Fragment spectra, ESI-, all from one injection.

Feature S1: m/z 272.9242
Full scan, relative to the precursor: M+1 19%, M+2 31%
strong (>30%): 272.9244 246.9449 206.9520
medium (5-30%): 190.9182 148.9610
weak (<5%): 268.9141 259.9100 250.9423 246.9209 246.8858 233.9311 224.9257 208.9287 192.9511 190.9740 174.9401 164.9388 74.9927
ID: Likely inorganic or metal-containing ion. Eluted at 13.8 min. Energy setting: 35.

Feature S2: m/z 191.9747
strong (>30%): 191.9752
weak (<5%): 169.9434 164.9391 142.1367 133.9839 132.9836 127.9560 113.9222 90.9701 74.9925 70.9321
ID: Likely inorganic or metal-containing ion. Eluted at 13.8 min. Energy setting: 35.

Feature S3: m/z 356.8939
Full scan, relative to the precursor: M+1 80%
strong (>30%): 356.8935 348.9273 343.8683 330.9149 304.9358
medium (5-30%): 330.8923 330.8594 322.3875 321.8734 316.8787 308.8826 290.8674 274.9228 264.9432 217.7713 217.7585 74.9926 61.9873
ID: Likely inorganic or metal-containing ion. Eluted at 13.8 min. Energy setting: 35.

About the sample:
Acquired on: Q Exactive
Study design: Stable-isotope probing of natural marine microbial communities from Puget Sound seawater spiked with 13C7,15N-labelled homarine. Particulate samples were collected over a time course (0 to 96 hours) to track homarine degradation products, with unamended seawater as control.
Method: HILIC negative mode DDA
Run type: pooled QC
Sample: chromatography: HILIC; SeQuant ZIC- pHILIC (150 x 2.1mm,5um); material: Marine particulate matter
Study: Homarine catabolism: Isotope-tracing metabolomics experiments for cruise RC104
